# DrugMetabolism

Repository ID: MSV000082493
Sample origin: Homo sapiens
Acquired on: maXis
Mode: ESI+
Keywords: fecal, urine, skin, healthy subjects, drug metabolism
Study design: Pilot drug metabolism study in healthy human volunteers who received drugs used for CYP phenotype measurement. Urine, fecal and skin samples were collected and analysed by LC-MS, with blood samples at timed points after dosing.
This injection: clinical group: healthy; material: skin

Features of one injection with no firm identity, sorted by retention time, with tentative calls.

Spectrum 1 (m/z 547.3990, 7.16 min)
305.1373, 100 [C17H21O5+] | 193.0147, 17 | 323.1465, 16 [C17H23O6+] | 337.1035, 8 | 306.1413, 8 | 307.1450, 6 | 305.0874, 5 | 194.0140, 5 | 114.1293, 4 | 324.1553, 4 | 196.2310, 3 | 545.3788, 3 | 238.1613, 3 | 290.1566, 3
Assignment: [M+H]+ of C33H54O6; a weak lead is Tris(2-ethylhexyl)trimellitate, CCCCC(CC)COC(=O)c1ccc(C(=O)OCC(CC)CCCC)c(C(=O)OCC(CC)CCCC)c1 or something close to it. This scan alone may not settle the call. (p = 0.50).
Candidates for C33H54O6 [M+H]+, with the chance of each: 0.37 Tris(2-ethylhexyl)trimellitate, CCCCC(CC)COC(=O)c1ccc(C(=O)OCC(CC)CCCC)c(C(=O)OCC(CC)CCCC)c1 | 0.22 trioctyl benzene-1,2,4-tricarboxylate, CCCCCCCCOC(=O)c1ccc(C(=O)OCCCCCCCC)c(C(=O)OCCCCCCCC)c1 | 0.04 CCCCCC(C)COC(=O)c1ccc(C(=O)OCCC(C)CCCC)c(C(=O)OCCCCC(C)CC)c1 | 0.03 trioctan-2-yl benzene-1,2,4-tricarboxylate, CCCCCCC(C)OC(=O)c1ccc(C(=O)OC(C)CCCCCC)c(C(=O)OC(C)CCCCCC)c1 | 0.34 other

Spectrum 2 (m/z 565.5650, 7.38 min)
565.5681, 100 [C36H73N2O2+ (precursor)] | 310.3102, 66 [C20H40NO+] | 282.2796, 50 [C18H36NO+] | 299.3057, 12 [C18H39N2O+] | 311.3111, 10 | 327.3352, 9 [C20H43N2O+] | 283.2827, 8 | 281.2964, 8 [C18H37N2+] | 309.3226, 7 [C20H41N2+] | 312.3172, 3 | 328.3426, 3 | 293.1767, 3 | 153.0496, 2 | 237.1085, 2
Assignment: Likely N-[2-(hexadecanoylamino)ethyl]octadecanamide, CCCCCCCCCCCCCCCCCC(=O)NCCNC(=O)CCCCCCCCCCCCCCC or a close isomer (C36H72N2O2, [M+H]+). (p = 0.72).
Candidates for C36H72N2O2 [M+H]+, with the chance of each: 0.72 N-[2-(hexadecanoylamino)ethyl]octadecanamide, CCCCCCCCCCCCCCCCCC(=O)NCCNC(=O)CCCCCCCCCCCCCCC | 0.28 other

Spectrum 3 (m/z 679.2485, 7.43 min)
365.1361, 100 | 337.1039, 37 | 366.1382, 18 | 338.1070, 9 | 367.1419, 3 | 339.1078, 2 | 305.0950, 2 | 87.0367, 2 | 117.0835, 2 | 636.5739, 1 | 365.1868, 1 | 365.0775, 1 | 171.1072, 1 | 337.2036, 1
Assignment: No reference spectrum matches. Candidate ion formulas, none certain: C26H49O16P2+ (score 0.20, explains 94%).

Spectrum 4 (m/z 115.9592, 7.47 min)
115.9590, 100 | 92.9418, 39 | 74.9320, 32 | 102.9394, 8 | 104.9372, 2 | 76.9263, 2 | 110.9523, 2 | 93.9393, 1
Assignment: Reads as inorganic or metal-containing ion. (p = 0.80)

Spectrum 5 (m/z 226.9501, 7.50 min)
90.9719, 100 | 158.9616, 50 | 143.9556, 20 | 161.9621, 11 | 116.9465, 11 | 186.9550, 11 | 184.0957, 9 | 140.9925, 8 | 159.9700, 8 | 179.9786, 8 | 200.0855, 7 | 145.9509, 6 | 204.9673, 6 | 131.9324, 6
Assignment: Reads as salt cluster ion (C3HO4F3Na3+). (p = 0.97)

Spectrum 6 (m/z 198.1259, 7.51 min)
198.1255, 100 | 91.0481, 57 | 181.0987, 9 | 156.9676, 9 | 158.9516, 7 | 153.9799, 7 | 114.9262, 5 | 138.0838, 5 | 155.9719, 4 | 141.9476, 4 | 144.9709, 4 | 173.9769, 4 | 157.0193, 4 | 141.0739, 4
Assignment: Ion formula C14H16N+; adduct and structure open. This scan alone may not settle the call.

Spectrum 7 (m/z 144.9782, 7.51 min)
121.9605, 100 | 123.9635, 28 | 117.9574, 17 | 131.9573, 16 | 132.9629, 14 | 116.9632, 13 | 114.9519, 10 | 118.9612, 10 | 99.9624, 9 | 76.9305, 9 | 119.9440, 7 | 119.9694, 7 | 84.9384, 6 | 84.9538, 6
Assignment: Reads as inorganic or metal-containing ion. (p = 0.80)

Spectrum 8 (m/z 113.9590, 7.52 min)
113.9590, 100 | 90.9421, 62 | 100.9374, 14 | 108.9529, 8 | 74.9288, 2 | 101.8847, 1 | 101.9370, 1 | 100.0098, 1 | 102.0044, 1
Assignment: Reads as inorganic or metal-containing ion. (p = 0.80)

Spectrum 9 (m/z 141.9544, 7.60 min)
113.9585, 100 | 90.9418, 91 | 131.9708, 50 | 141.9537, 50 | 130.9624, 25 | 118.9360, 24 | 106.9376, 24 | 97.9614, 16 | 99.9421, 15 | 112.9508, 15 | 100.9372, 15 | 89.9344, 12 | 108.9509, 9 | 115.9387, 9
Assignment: Reads as inorganic or metal-containing ion. (p = 0.80)
